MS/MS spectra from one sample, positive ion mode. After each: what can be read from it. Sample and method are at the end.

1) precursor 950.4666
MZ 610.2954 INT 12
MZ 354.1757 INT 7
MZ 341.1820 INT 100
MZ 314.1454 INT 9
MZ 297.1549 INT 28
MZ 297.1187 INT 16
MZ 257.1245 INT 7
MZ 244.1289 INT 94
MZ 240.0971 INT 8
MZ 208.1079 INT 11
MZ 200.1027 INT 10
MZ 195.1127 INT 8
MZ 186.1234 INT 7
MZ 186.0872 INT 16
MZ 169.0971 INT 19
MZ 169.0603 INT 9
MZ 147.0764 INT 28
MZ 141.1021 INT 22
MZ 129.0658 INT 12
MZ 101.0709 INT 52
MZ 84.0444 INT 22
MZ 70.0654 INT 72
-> Low-mass fragments fit 169.0971 C8H13N2O2+, 169.0603 C7H9N2O3+, 147.0764 C5H11N2O3+, 141.1021 C7H13N2O+, 129.0658 C5H9N2O2+, 101.0709 C4H9N2O+, 84.0444 C4H6NO+, 70.0654 C4H8N+. Retention 0.5 min.

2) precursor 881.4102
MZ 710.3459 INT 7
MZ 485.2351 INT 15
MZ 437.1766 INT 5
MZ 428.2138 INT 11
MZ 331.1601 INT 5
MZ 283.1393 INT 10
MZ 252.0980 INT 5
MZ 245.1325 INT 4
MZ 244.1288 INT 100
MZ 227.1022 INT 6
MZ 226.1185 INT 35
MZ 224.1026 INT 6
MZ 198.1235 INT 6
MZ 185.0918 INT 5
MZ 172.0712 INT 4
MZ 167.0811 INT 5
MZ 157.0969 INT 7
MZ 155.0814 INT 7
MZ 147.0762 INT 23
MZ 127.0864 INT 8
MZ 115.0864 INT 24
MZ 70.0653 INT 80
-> Likely formula C36H56N12O14 ([M+H]+, ion C36H57N12O14+). Estimated probability 0.82. Retention 0.5 min.
Fragment ions: 70.0653 = C4H8N+; 115.0864 = C5H11N2O+; 127.0864 = C6H11N2O+; 147.0762 = C5H11N2O3+; 155.0814 = C7H11N2O2+; 157.0969 = C7H13N2O2+; 167.0811 = C8H11N2O2+; 172.0712 = C6H10N3O3+; 185.0918 = C8H13N2O3+; 198.1235 = C9H16N3O2+; 224.1026 = C10H14N3O3+; 226.1185 = C10H16N3O3+; 227.1022 = C10H15N2O4+; 244.1288 = C10H18N3O4+; 252.0980 = C11H14N3O4+; 710.3459 = C30H48N9O11+

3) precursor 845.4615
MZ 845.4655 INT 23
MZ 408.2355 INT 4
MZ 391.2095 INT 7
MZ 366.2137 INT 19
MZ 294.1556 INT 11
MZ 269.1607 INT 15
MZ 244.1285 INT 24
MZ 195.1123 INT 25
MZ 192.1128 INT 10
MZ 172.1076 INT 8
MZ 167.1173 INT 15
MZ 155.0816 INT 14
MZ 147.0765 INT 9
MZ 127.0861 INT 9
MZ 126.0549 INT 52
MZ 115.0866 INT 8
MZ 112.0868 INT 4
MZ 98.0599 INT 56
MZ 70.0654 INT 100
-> Low-mass fragments fit 172.1076 C7H14N3O2+, 155.0816 C7H11N2O2+, 147.0765 C5H11N2O3+, 127.0861 C6H11N2O+, 126.0549 C6H8NO2+, 115.0866 C5H11N2O+, 98.0599 C5H8NO+, 70.0654 C4H8N+. Retention 0.5 min.

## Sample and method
Species: Homo sapiens
MS platform: Q Exactive
Extract: 80% methanol
Material: saliva
Time: 10:00 h
Study: SEED - Saliva Dataset
Keywords: saliva, human, SEED
Accession: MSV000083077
